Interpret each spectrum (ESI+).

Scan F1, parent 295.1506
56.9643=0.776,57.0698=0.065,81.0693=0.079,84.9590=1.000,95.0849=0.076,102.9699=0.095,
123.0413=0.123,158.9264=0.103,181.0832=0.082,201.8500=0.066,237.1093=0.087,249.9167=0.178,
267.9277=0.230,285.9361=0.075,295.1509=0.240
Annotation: Tentative composition C14H24NaO5+. This ion alone may not settle the call. Much of the strong signal is not assigned to this ion. Observed at 11.5 min.

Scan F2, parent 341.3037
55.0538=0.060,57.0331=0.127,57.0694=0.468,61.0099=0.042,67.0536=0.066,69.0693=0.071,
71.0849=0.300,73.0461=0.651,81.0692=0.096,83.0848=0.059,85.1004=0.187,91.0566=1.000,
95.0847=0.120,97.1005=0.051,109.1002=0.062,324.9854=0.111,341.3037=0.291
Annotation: Composition C21H41O3+; not identified further. Much of the strong signal is not assigned to this ion. Observed at 11.4 min.

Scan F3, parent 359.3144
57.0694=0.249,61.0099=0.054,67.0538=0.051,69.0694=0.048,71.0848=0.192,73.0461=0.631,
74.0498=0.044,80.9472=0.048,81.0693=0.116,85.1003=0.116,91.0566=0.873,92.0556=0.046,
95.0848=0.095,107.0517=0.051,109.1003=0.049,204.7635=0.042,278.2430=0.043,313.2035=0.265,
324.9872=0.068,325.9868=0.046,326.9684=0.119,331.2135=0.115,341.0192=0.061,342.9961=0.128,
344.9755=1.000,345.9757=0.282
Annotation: Composition C21H43O4+; not identified further. Much of the strong signal is not assigned to this ion. Observed at 11.5 min.

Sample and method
Instrument: Orbitrap Fusion Lumos
Study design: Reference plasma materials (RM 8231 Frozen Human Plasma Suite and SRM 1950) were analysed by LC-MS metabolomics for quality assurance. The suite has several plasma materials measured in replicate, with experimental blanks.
Method: C18 HSS T3, positive mode
Run type: blank
Data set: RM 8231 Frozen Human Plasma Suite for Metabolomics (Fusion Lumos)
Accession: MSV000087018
